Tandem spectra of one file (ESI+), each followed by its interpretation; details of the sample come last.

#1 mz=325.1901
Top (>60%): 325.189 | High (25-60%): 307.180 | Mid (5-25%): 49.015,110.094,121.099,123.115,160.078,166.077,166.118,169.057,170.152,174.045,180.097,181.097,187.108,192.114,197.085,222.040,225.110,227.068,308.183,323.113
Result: Best ion formula, uncertain: C20H25N2O2+. RT = 3.2 min

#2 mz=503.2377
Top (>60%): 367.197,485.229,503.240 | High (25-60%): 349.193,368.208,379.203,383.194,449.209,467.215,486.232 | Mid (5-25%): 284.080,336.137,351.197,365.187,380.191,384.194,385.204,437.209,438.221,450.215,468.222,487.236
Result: Precursor loses H2O to 485.229, 2 H2O to 467.215, 3 H2O to 449.209. Candidate ion formulas, none certain: C26H35N2O8+ (score 0.41, explains 96%). RT = 3.2 min

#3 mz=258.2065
Top (>60%): 240.196 [C14H26NO2+ (loss of H2O)] | High (25-60%): 222.184 [C14H24NO+ (loss of 2 H2O)],258.206 [C14H28NO3+ (precursor)] | Mid (5-25%): 223.186,241.199 | Low (<5%): 95.085 [C7H11+ (loss of C7H17NO3)],194.151
Result: Ion C14H28NO3+, likely [M+H]+ of C14H27NO3; structure open. RT = 3.4 min.
Chance of each structure for C14H27NO3 [M+H]+: CC1NC(CCCCCCCC(=O)O)CCC1O 20%; not listed 80%

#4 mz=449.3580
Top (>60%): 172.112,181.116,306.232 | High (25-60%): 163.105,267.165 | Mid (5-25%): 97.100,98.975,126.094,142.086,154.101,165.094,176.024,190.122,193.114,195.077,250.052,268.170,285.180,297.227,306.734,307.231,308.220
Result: By mass alone: 97.100 C7H13+. RT = 9.3 min

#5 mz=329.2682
Top (>60%): 95.086 [C7H11+],109.101 [C8H13+],327.230 | High (25-60%): 93.071 [C7H9+],107.085 [C8H11+],121.101 [C9H13+],135.117 [C10H15+ (loss of C9H22O4)] | Mid (5-25%): 91.056 [C7H7+],96.088,97.066 [C6H9O+],110.104,136.120,149.133 [C11H17+ (loss of C8H20O4)],151.151,163.150 [C12H19+ (loss of C7H18O4)],165.103,173.095,187.115,233.225 [C17H29+ (loss of C2H8O4)],251.236 [C17H31O+ (loss of C2H6O3)],294.257,296.249
Result: Composition C19H37O4+; not identified further. Class: Fatty Acyls. RT = 10.4 min

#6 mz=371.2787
Top (>60%): 95.085 [C7H11+],109.101 [C8H13+] | High (25-60%): 121.102 [C9H13+],123.115 [C9H15+],135.116 [C10H15+],149.133 [C11H17+],151.148 [C11H19+] | Mid (5-25%): 93.070 [C7H9+],96.088,107.085 [C8H11+],118.967,144.993,159.004,160.987,163.146 [C12H19+],172.988,177.056,186.978,189.001,191.181 [C14H23+ (loss of C7H16O5)],233.226 [C17H29+ (loss of C4H10O5)],251.236 [C17H31O+ (loss of C4H8O4)]
Result: Best ion formula, uncertain: C21H39O5+. RT = 11.4 min

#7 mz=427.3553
Top (>60%): 165.091 [C10H13O2+] | High (25-60%): 203.103,205.124 [C13H17O2+] | Mid (5-25%): 107.084 [C8H11+],121.102 [C9H13+],137.097 [C9H13O+],149.093,163.112 [C11H15O+],164.152,166.095,175.145,177.091 [C11H13O2+],178.097,189.089 [C12H13O2+],191.107 [C12H15O2+],199.115,200.113,217.117,231.139 [C15H19O2+ (loss of C14H28)],303.238,389.173,425.361
Result: Best ion formula, uncertain: C29H47O2+. RT = 14.2 min.
Chance of each structure for C29H46O2 [M+H]+: CC(C)=CCCC(C)=CCCC(C)CCCC1(C)CCc2c(C)c(O)c(C)c(C)c2O1 15%; Cc1c(C)c2c(c(C)c1O)CCC(C)(CCCC(C)CC=CC(C)C=CCC(C)C)O2 5%; not listed 80%

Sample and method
Source: Homo sapiens
Instrument: maXis
Study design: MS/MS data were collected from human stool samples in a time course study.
Method: maXis instrument, MS/MS
Material: stool
Dataset: Human Stool Study from Human Stool
Repository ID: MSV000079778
